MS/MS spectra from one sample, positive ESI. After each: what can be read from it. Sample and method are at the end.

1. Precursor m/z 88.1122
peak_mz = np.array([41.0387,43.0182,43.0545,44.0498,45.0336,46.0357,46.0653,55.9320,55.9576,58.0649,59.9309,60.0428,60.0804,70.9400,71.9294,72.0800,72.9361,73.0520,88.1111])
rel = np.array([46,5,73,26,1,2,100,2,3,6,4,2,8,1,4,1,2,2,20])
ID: Likely formula C5H13N ([M+H]+, ion C5H14N+). Class: Organonitrogen compounds.
Candidates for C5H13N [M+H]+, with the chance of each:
  N-ethylpropan-1-amine, CCCNCC 0.16
  N,N-dimethylpropan-1-amine, CCCN(C)C 0.08
  N-ethylpropan-2-amine, CCNC(C)C 0.04
  methanidyl-methyl-propan-2-ylazanium, [CH2-][NH+](C)C(C)C 0.03
  something else 0.69
Peak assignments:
  41.0387 C3H5+ loss of C2H9N
  43.0545 C3H7+ loss of C2H7N
  44.0498 C2H6N+ loss of C3H8
  46.0653 C2H8N+ loss of C3H6
  58.0649 C3H8N+ loss of C2H6
  60.0804 C3H10N+ loss of C2H4
  88.1111 C5H14N+ precursor

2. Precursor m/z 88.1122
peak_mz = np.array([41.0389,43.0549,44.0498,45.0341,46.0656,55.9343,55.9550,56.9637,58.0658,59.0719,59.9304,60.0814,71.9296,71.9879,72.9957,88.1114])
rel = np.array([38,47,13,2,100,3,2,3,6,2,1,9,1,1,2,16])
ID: Likely formula C5H13N ([M+H]+, ion C5H14N+). Class: Organonitrogen compounds.
Candidates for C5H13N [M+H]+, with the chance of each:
  N-ethylpropan-1-amine, CCCNCC 0.16
  N,N-dimethylpropan-1-amine, CCCN(C)C 0.08
  N-ethylpropan-2-amine, CCNC(C)C 0.04
  methanidyl-methyl-propan-2-ylazanium, [CH2-][NH+](C)C(C)C 0.03
  something else 0.69
Peak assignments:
  41.0389 C3H5+ loss of C2H9N
  43.0549 C3H7+ loss of C2H7N
  44.0498 C2H6N+ loss of C3H8
  46.0656 C2H8N+ loss of C3H6
  58.0658 C3H8N+ loss of C2H6
  60.0814 C3H10N+ loss of C2H4
  88.1114 C5H14N+ precursor

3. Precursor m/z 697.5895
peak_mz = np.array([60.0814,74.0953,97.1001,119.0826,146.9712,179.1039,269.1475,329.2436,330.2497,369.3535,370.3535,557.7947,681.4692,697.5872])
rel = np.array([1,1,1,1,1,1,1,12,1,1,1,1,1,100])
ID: Probably CE 20:3, C47H78O2, as [M+Na]+. A better scan would help confirm this.
Peak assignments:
  97.1001 C7H13+
  179.1039 C9H16NaO2+
  329.2436 C20H34NaO2+
  697.5872 C47H78NaO2+ precursor

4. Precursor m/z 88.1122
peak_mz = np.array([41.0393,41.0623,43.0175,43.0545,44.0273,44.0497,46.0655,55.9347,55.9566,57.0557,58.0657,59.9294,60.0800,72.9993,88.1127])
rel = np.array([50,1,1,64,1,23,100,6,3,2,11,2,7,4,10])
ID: Likely formula C5H13N ([M+H]+, ion C5H14N+).
Candidates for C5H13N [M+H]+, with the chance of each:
  N-ethylpropan-1-amine, CCCNCC 0.16
  N,N-dimethylpropan-1-amine, CCCN(C)C 0.08
  N-ethylpropan-2-amine, CCNC(C)C 0.04
  methanidyl-methyl-propan-2-ylazanium, [CH2-][NH+](C)C(C)C 0.03
  something else 0.69
Peak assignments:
  41.0393 C3H5+ loss of C2H9N
  43.0545 C3H7+ loss of C2H7N
  44.0497 C2H6N+ loss of C3H8
  46.0655 C2H8N+ loss of C3H6
  58.0657 C3H8N+ loss of C2H6
  60.0800 C3H10N+ loss of C2H4
  88.1127 C5H14N+ precursor

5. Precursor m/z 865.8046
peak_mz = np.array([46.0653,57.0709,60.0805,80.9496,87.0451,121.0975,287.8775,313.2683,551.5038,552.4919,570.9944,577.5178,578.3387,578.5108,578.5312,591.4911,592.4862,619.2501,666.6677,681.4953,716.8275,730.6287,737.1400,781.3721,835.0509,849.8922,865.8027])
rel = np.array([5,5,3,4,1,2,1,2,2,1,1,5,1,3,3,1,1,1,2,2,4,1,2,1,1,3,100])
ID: By mass alone: 121.0975 C4H13N2O2+, 60.0805 C3H10N+, 46.0653 C2H8N+.

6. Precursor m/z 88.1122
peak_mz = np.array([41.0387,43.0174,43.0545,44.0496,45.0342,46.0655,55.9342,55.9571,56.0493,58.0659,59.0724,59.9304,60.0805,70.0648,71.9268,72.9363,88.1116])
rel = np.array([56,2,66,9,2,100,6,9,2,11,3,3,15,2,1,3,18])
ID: Likely formula C5H13N ([M+H]+, ion C5H14N+). Class: Organonitrogen compounds.
Candidates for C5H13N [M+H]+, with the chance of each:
  N-ethylpropan-1-amine, CCCNCC 0.16
  N,N-dimethylpropan-1-amine, CCCN(C)C 0.08
  N-ethylpropan-2-amine, CCNC(C)C 0.04
  methanidyl-methyl-propan-2-ylazanium, [CH2-][NH+](C)C(C)C 0.03
  something else 0.69
Peak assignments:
  41.0387 C3H5+ loss of C2H9N
  43.0545 C3H7+ loss of C2H7N
  44.0496 C2H6N+ loss of C3H8
  46.0655 C2H8N+ loss of C3H6
  58.0659 C3H8N+ loss of C2H6
  60.0805 C3H10N+ loss of C2H4
  88.1116 C5H14N+ precursor

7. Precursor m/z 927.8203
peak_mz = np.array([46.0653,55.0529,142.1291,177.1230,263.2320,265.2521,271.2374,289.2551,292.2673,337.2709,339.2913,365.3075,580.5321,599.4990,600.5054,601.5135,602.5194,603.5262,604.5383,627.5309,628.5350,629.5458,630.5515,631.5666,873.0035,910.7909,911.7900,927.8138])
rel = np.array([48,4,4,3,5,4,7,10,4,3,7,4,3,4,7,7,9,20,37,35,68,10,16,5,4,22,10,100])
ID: Losses from the precursor: NH3 to 910.7909. By mass alone: 46.0653 C2H8N+.

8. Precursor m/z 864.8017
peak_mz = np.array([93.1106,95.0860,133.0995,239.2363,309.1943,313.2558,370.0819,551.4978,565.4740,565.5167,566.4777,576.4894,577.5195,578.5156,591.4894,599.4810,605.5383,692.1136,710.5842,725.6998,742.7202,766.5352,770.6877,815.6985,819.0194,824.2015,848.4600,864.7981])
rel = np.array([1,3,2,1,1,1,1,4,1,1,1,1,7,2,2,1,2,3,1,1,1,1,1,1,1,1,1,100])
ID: Ion formula C54H106NO6+; adduct and structure open.

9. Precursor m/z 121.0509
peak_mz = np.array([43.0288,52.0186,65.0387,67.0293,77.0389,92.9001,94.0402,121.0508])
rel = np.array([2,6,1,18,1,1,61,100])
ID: [M+H]+ of C5H4N4, probably Purine, c1ncc2nc[nH]c2n1.
Candidates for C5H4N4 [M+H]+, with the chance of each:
  Purine, c1ncc2nc[nH]c2n1 0.86
  something else 0.14
Peak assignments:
  52.0186 C3H2N+ loss of C2H3N3
  67.0293 C3H3N2+ loss of C2H2N2
  94.0402 C4H4N3+ loss of HCN
  121.0508 C5H5N4+ precursor

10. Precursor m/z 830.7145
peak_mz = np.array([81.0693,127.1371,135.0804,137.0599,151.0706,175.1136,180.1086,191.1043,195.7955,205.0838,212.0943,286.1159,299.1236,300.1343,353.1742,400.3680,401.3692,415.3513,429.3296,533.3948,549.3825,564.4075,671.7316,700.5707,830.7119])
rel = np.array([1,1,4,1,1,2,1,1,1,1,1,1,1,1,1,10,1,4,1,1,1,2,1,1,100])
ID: By mass alone: 137.0599 C8H9O2+, 135.0804 C9H11O+, 81.0693 C6H9+.

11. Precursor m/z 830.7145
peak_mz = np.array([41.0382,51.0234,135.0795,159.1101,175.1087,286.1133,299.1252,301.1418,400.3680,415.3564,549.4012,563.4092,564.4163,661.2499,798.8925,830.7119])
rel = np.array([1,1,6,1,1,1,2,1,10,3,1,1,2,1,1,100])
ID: By mass alone: 51.0234 C4H3+, 41.0382 C3H5+.

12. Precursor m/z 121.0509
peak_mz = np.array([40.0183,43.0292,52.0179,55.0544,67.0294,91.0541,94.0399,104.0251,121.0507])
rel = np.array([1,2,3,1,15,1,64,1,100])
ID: [M+H]+ of C5H4N4, probably Purine, c1ncc2nc[nH]c2n1.
Candidates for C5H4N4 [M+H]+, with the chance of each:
  Purine, c1ncc2nc[nH]c2n1 0.86
  something else 0.14
Peak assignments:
  52.0179 C3H2N+ loss of C2H3N3
  67.0294 C3H3N2+ loss of C2H2N2
  94.0399 C4H4N3+ loss of HCN
  121.0507 C5H5N4+ precursor

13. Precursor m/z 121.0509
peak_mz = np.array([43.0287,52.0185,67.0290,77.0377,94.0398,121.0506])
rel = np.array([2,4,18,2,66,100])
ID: [M+H]+ of C5H4N4, probably Purine, c1ncc2nc[nH]c2n1.
Candidates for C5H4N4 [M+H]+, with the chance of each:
  Purine, c1ncc2nc[nH]c2n1 0.86
  something else 0.14
Peak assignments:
  52.0185 C3H2N+ loss of C2H3N3
  67.0290 C3H3N2+ loss of C2H2N2
  94.0398 C4H4N3+ loss of HCN
  121.0506 C5H5N4+ precursor

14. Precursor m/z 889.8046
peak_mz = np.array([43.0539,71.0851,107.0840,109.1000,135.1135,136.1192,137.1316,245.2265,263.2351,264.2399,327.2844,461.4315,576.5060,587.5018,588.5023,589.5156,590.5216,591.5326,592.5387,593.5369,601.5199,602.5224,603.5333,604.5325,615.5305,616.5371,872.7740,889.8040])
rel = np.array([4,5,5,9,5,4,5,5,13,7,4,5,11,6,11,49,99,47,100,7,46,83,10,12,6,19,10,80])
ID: By mass alone: 137.1316 C10H17+, 71.0851 C5H11+.

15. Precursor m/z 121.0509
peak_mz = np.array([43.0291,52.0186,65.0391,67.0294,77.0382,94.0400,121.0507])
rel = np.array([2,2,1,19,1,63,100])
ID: [M+H]+ of C5H4N4, probably Purine, c1ncc2nc[nH]c2n1.
Candidates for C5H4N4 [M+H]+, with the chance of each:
  Purine, c1ncc2nc[nH]c2n1 0.86
  something else 0.14
Peak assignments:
  67.0294 C3H3N2+ loss of C2H2N2
  94.0400 C4H4N3+ loss of HCN
  121.0507 C5H5N4+ precursor

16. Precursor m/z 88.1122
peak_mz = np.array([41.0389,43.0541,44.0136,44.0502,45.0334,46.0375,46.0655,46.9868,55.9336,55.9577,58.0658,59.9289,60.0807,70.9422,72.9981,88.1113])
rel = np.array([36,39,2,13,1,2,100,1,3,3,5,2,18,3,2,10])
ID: Likely formula C5H13N ([M+H]+, ion C5H14N+). Class: Organonitrogen compounds.
Candidates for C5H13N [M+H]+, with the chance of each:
  N-ethylpropan-1-amine, CCCNCC 0.16
  N,N-dimethylpropan-1-amine, CCCN(C)C 0.08
  N-ethylpropan-2-amine, CCNC(C)C 0.04
  methanidyl-methyl-propan-2-ylazanium, [CH2-][NH+](C)C(C)C 0.03
  something else 0.69
Peak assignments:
  41.0389 C3H5+ loss of C2H9N
  43.0541 C3H7+ loss of C2H7N
  44.0502 C2H6N+ loss of C3H8
  46.0655 C2H8N+ loss of C3H6
  58.0658 C3H8N+ loss of C2H6
  60.0807 C3H10N+ loss of C2H4
  88.1113 C5H14N+ precursor

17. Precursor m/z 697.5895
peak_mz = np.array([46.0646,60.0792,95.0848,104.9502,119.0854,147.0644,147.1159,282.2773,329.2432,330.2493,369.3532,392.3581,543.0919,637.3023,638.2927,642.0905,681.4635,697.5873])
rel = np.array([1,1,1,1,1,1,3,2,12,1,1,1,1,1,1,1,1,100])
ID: By mass alone: 119.0854 C9H11+, 95.0848 C7H11+, 46.0646 C2H8N+.

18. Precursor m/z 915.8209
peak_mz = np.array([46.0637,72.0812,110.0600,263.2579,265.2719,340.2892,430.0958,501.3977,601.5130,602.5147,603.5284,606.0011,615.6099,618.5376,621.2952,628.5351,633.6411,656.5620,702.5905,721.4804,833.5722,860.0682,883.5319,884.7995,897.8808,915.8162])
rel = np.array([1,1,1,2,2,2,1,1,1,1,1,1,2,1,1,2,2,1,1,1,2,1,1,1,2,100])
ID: Tentative composition C58H108NO6+. What was isolated is the M+1 isotope of that ion.

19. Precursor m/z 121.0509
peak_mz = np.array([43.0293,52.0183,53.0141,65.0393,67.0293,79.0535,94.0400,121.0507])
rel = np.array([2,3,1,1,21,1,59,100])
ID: [M+H]+ of C5H4N4, probably Purine, c1ncc2nc[nH]c2n1.
Candidates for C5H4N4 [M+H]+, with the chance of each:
  Purine, c1ncc2nc[nH]c2n1 0.86
  something else 0.14
Peak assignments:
  52.0183 C3H2N+ loss of C2H3N3
  67.0293 C3H3N2+ loss of C2H2N2
  94.0400 C4H4N3+ loss of HCN
  121.0507 C5H5N4+ precursor

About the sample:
Organism or sample type: Homo sapiens
Acquired on: 6545 Q-TOF LC/MS
Run details: dose: 40 uL injection
Study: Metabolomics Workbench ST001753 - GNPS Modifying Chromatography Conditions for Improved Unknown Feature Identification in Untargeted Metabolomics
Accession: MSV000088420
